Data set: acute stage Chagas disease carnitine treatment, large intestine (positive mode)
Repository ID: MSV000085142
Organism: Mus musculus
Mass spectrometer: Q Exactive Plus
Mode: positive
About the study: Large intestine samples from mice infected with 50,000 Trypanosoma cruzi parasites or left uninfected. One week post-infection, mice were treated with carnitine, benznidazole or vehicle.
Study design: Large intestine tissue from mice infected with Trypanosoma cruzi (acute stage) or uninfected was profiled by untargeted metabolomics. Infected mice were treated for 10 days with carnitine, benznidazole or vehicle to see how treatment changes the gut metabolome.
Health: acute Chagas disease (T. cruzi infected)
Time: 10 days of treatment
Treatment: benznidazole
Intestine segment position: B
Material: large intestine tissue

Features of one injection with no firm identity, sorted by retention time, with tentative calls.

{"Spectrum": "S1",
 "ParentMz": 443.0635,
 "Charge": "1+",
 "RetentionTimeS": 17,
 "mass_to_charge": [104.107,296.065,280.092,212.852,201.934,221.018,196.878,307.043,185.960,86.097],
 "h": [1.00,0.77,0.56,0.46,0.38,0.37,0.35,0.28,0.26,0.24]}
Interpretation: By mass alone: 104.107 C5H14NO+, 86.097 C5H12N+.

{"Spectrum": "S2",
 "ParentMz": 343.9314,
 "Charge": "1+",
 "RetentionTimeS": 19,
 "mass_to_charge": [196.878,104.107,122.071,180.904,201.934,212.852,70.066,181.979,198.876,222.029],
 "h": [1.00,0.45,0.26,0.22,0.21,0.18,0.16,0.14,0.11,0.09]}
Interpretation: By mass alone: 122.071 C6H8N3+, 104.107 C5H14NO+, 70.066 C4H8N+.

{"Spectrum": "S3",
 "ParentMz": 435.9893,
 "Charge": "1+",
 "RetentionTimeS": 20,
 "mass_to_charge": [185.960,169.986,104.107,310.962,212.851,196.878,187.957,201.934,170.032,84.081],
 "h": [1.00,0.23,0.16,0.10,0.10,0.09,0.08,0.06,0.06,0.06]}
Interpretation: Reads as inorganic or metal-containing ion. Confidence 0.80.

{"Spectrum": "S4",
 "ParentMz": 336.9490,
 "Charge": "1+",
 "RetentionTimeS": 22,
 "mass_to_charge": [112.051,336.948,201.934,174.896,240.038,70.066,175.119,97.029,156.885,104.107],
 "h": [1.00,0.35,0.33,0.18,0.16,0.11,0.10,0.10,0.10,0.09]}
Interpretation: Neutral losses: C6H10O5 to 174.896. By mass alone: 112.051 C4H6N3O+, 104.107 C5H14NO+, 97.029 C5H5O2+, 70.066 C4H8N+.

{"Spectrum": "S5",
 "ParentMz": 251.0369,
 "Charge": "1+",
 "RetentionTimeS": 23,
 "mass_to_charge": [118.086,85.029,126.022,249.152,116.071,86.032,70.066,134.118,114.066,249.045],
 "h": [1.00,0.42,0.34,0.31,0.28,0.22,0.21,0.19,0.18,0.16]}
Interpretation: Best ion formula, uncertain: C4H15N2O6S2+. This ion alone may not settle the call. Much of the strong signal is not assigned to this ion.

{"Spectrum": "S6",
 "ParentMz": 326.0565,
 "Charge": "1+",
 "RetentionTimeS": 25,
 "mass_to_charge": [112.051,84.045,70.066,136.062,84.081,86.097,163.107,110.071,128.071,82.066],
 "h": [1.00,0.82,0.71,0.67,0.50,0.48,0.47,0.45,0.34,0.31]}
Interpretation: By mass alone: 112.051 C4H6N3O+, 110.071 C5H8N3+, 86.097 C5H12N+, 84.081 C5H10N+, 84.045 C4H6NO+, 82.066 C5H8N+, 70.066 C4H8N+.

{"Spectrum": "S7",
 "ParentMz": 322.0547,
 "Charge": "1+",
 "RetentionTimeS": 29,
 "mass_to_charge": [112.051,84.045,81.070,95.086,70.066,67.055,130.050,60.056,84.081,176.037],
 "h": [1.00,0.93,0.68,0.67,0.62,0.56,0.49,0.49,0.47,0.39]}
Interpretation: By mass alone: 130.050 C5H8NO3+, 112.051 C4H6N3O+, 95.086 C7H11+, 84.081 C5H10N+, 84.045 C4H6NO+, 81.070 C6H9+, 70.066 C4H8N+, 67.055 C5H7+. Candidate ion formulas, none certain: C8H13N5O7P+ (96% of fragment height).

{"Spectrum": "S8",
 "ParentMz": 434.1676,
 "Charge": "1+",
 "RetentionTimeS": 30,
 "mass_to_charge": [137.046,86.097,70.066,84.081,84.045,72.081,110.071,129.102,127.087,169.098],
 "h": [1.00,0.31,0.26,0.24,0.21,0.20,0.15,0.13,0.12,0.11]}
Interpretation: By mass alone: 169.098 C8H13N2O2+, 110.071 C5H8N3+, 86.097 C5H12N+, 84.081 C5H10N+, 84.045 C4H6NO+, 72.081 C4H10N+, 70.066 C4H8N+. Candidate ion formulas, none certain: C19H24N5O7+ (92% of fragment height).

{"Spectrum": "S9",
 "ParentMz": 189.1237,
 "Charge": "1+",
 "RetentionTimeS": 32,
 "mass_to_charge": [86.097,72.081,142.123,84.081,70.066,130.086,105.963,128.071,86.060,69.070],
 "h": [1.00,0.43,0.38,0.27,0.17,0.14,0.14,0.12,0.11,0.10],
 "ion": ["C5H12N+ (loss of C3H5NO3)","C4H10N+ (loss of C4H7NO3)","","C5H10N+ (loss of C3H7NO3)","C4H8N+ (loss of C4H9NO3)","C6H12NO2+ (loss of C2H5NO)","","C6H10NO2+ (loss of C2H7NO)","C4H8NO+ (loss of C4H9NO2)","C5H9+ (loss of C3H8N2O3)"]}
Interpretation: Ion C8H17N2O3+, likely [M+H]+ of C8H16N2O3; structure open. Confidence 0.84.
Candidates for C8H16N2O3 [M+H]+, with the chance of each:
  N-alpha-acetyllysine, CC(=O)NC(CCCCN)C(=O)O (0.12)
  not listed (0.88)

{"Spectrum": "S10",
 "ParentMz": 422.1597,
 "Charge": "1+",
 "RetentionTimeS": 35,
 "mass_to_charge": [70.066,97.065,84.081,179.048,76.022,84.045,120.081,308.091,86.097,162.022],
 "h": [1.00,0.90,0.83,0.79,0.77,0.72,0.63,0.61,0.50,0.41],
 "ion": ["C4H8N+","C6H9O+","C5H10N+","C5H11N2O3S+","C2H6NS+","C4H6NO+","C8H10N+","C10H18N3O6S+ (loss of C6H10O2)","C5H12N+","C5H8NO3S+"]}
Interpretation: Ion C16H28N3O8S+, likely [M+H]+ of C16H27N3O8S; structure open. Confidence 0.81.
Candidates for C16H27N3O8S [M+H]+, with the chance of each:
  CCC(O)C(CC=O)SCC(NC(=O)CCC(N)C(=O)O)C(=O)NCC(=O)O (in silico) (0.13)
  not listed (0.87)

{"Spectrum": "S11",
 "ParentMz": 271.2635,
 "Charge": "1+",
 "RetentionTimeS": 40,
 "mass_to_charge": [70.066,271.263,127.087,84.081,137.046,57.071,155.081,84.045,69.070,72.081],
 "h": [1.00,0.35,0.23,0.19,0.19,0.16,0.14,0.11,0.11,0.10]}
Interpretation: By mass alone: 70.066 C4H8N+, 69.070 C5H9+, 57.071 C4H9+.

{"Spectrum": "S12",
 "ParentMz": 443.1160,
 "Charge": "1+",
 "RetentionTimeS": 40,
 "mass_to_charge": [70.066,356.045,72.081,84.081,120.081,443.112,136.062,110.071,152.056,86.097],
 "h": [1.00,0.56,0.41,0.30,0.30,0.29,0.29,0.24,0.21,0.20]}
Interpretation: By mass alone: 120.081 C8H10N+, 110.071 C5H8N3+, 86.097 C5H12N+, 84.081 C5H10N+, 72.081 C4H10N+, 70.066 C4H8N+.

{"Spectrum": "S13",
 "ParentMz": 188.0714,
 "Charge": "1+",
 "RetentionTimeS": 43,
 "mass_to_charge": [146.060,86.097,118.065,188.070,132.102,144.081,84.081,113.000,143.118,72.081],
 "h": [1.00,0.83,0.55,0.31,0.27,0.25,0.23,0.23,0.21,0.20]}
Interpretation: Best ion formula, uncertain: C11H10NO2+.

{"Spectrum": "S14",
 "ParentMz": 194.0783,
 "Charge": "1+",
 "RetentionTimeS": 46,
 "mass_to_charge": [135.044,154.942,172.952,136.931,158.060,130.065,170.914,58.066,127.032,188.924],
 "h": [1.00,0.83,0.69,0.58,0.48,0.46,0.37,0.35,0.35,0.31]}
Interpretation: Best ion formula, uncertain: C8H13NNaO3+. This ion alone may not settle the call.

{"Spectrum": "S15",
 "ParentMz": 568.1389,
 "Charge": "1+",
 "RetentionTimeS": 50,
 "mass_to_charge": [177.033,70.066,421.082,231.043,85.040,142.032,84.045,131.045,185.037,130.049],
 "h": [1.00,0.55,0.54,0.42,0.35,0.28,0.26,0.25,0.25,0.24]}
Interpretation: By mass alone: 130.049 C5H8NO3+, 85.040 C3H5N2O+, 84.045 C4H6NO+, 70.066 C4H8N+. Candidate ion formulas, none certain: C27H26N3O9S+ (92% of fragment height); C21H25F3N3O12+ (94% of fragment height).

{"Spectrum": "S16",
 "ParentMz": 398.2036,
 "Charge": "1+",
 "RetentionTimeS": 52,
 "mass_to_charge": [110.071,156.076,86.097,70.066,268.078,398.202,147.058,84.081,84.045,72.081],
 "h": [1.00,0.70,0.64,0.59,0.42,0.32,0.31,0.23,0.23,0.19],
 "ion": ["C5H8N3+","C6H10N3O2+","C5H12N+","C4H8N+","","C17H28N5O6+ precursor","","C5H10N+","C4H6NO+","C4H10N+"]}
Interpretation: Best ion formula, uncertain: C17H28N5O6+. Confidence 0.66.

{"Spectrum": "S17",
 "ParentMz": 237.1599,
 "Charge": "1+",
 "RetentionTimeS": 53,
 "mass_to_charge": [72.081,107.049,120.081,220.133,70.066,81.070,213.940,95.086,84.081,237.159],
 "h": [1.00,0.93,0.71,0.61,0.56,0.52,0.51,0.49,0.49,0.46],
 "ion": ["C4H10N+ (loss of C9H11NO2)","C7H7O+ (loss of C6H14N2O)","C8H10N+ (loss of C5H11NO2)","","C4H8N+ (loss of C9H13NO2)","C6H9+ (loss of C7H12N2O2)","","C7H11+ (loss of C6H10N2O2)","C5H10N+ (loss of C8H11NO2)","C13H21N2O2+ precursor"]}
Interpretation: Best ion formula, uncertain: C13H21N2O2+. Confidence 0.80.
Candidates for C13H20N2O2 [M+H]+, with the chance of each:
  N-(4-aminobutyl)-3-(4-hydroxyphenyl)propanimidic acid, NCCCCNC(=O)CCc1ccc(O)cc1 (0.34)
  not listed (0.66)

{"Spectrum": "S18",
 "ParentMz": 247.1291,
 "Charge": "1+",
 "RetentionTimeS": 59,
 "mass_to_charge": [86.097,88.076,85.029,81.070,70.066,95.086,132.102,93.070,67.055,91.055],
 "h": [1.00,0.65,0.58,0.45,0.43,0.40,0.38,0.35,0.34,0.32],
 "ion": ["C5H12N+ (loss of C5H7NO5)","C4H10NO+ (loss of C6H9NO4)","C4H5O2+ (loss of C6H14N2O3)","C6H9+ (loss of C4H10N2O5)","C4H8N+ (loss of C6H11NO5)","C7H11+ (loss of C3H8N2O5)","C6H14NO2+ (loss of C4H5NO3)","C7H9+ (loss of C3H10N2O5)","C5H7+ (loss of C5H12N2O5)","C7H7+ (loss of C3H12N2O5)"]}
Interpretation: Best ion formula, uncertain: C10H19N2O5+. Confidence 0.67.

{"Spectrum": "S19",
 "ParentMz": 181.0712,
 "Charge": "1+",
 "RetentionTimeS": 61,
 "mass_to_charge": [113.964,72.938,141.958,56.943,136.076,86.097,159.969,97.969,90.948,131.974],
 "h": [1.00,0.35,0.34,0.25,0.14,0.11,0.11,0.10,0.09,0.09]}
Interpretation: Best ion formula, uncertain: C7H9N4O2+. The call may need more than this one scan. Much of the strong signal is not assigned to this ion.

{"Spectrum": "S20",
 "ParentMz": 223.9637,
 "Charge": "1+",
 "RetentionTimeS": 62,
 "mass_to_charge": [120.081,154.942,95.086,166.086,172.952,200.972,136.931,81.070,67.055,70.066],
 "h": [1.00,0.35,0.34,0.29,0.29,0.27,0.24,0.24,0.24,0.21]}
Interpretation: Unassigned.

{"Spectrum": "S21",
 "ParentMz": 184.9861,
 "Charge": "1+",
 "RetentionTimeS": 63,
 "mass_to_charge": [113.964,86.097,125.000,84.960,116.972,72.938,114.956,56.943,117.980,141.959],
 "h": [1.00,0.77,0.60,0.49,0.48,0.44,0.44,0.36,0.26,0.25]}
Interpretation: Unassigned.

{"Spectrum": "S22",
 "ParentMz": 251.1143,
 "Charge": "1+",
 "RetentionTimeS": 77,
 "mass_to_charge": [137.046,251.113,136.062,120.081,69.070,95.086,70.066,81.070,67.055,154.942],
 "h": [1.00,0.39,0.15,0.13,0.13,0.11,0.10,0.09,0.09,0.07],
 "ion": ["C5H5N4O+ (loss of C6H10O2)","C11H15N4O3+ precursor","","C8H10N+ (loss of C3H5N3O3)","C5H9+ (loss of C6H6N4O3)","C7H11+ (loss of C4H4N4O3)","C4H8N+ (loss of C7H7N3O3)","C6H9+ (loss of C5H6N4O3)","C5H7+ (loss of C6H8N4O3)",""]}
Interpretation: Ion C11H15N4O3+, likely [M+H]+ of C11H14N4O3; structure open. Confidence 0.71.

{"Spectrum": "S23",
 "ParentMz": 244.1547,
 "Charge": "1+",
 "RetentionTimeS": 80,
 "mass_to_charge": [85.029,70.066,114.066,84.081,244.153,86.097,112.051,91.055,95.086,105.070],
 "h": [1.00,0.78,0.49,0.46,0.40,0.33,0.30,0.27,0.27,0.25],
 "ion": ["C4H5O2+ (loss of C8H17NO2)","C4H8N+ (loss of C8H14O4)","","C5H10N+ (loss of C7H12O4)","C12H22NO4+ precursor","C5H12N+ (loss of C7H10O4)","","C7H7+ (loss of C5H15NO4)","C7H11+ (loss of C5H11NO4)","C8H9+ (loss of C4H13NO4)"]}
Interpretation: Best ion formula, uncertain: C12H22NO4+. Confidence 0.65.

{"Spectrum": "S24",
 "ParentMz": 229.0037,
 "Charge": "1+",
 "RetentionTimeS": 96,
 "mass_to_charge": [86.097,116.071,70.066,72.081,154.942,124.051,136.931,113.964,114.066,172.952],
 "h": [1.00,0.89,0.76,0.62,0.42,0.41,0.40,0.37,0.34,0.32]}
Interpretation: Not annotated.

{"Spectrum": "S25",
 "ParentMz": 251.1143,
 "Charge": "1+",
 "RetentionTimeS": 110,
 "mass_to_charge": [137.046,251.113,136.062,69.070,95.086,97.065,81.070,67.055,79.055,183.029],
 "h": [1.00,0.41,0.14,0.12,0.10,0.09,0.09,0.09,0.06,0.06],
 "ion": ["C5H5N4O+ (loss of C6H10O2)","C11H15N4O3+ precursor","","C5H9+ (loss of C6H6N4O3)","C7H11+ (loss of C4H4N4O3)","C6H9O+ (loss of C5H6N4O2)","C6H9+ (loss of C5H6N4O3)","C5H7+ (loss of C6H8N4O3)","C6H7+ (loss of C5H8N4O3)",""]}
Interpretation: Best ion formula, uncertain: C11H15N4O3+. This scan alone may not settle the call. Confidence 0.72.

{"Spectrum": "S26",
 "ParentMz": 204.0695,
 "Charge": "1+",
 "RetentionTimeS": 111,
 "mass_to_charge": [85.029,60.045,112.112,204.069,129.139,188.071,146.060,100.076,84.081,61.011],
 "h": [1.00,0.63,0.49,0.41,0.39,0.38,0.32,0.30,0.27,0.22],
 "ion": ["C4H5O2+ (loss of C4H9NOS)","C2H6NO+ (loss of C6H8O2S)","C7H14N+ (loss of CO3S)","C8H14NO3S+ precursor","","","","C5H10NO+ (loss of C3H4O2S)","C5H10N+ (loss of C3H4O3S)","C2H5S+ (loss of C6H9NO3)"]}
Interpretation: Best ion formula, uncertain: C8H14NO3S+. The call may need more than this one scan. Confidence 0.64.

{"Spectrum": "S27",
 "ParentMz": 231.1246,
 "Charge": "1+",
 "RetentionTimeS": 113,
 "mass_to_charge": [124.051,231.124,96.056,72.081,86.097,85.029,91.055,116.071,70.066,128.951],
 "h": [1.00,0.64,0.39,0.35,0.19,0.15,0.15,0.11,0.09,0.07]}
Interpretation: By mass alone: 124.051 C5H6N3O+, 96.056 C4H6N3+, 86.097 C5H12N+, 85.029 C4H5O2+, 72.081 C4H10N+, 70.066 C4H8N+. Candidate ion formulas, none certain: C12H15N4O+ (66% of fragment height).

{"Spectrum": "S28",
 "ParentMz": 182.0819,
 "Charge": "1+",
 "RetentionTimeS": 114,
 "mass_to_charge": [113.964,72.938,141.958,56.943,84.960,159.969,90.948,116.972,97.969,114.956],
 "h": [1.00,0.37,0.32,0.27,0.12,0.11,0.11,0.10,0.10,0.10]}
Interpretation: Best ion formula, uncertain: C9H12NO3+. Much of the strong signal is not assigned to this ion.

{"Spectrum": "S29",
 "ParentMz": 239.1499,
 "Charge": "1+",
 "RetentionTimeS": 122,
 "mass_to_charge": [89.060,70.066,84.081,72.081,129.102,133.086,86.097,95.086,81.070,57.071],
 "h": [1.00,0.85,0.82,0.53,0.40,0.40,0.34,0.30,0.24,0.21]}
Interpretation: By mass alone: 89.060 C4H9O2+, 86.097 C5H12N+, 84.081 C5H10N+, 72.081 C4H10N+, 70.066 C4H8N+, 57.071 C4H9+.

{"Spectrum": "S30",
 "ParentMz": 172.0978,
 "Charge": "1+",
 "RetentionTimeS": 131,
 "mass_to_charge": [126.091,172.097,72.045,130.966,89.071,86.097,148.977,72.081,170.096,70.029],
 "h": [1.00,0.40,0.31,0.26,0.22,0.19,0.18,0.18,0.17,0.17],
 "ion": ["C7H12NO+ (loss of CH2O2)","C8H14NO3+ precursor","C3H6NO+ (loss of C5H8O2)","","","C5H12N+ (loss of C3H2O3)","","C4H10N+ (loss of C4H4O3)","","C3H4NO+ (loss of C5H10O2)"]}
Interpretation: Best ion formula, uncertain: C8H14NO3+. Confidence 0.51.

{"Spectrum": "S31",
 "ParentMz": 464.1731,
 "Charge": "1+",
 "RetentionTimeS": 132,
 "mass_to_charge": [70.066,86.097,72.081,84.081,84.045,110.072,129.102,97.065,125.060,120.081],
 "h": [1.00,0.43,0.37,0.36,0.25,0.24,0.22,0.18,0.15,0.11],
 "ion": ["C4H8N+","C5H12N+","C4H10N+","C5H10N+","C4H6NO+","C5H8N3+","C6H13N2O+","C6H9O+","C7H9O2+","C8H10N+"]}
Interpretation: Best ion formula, uncertain: C18H30N3O9S+. Confidence 0.69.

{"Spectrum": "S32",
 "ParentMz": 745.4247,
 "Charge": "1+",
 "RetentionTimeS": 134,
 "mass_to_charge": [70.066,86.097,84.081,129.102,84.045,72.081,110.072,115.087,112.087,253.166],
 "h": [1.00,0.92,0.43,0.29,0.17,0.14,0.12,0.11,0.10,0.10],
 "ion": ["C4H8N+","C5H12N+","C5H10N+","C6H13N2O+","C4H6NO+","C4H10N+","C5H8N3+","C5H11N2O+","C5H10N3+",""]}
Interpretation: Best ion formula, uncertain: C31H57N10O11+. Confidence 0.57.

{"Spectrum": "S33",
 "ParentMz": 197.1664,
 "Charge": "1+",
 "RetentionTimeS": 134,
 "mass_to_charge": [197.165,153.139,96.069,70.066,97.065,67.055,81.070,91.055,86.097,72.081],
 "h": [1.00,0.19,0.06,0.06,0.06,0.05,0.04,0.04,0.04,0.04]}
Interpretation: By mass alone: 153.139 C9H17N2+, 97.065 C6H9O+, 86.097 C5H12N+, 81.070 C6H9+, 72.081 C4H10N+, 70.066 C4H8N+, 67.055 C5H7+.

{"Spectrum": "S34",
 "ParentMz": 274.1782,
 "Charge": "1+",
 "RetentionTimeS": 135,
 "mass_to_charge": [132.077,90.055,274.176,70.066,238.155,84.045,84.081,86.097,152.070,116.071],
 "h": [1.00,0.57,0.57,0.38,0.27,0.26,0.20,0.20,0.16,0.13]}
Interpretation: By mass alone: 116.071 C5H10NO2+, 90.055 C3H8NO2+, 86.097 C5H12N+, 84.081 C5H10N+, 84.045 C4H6NO+, 70.066 C4H8N+.
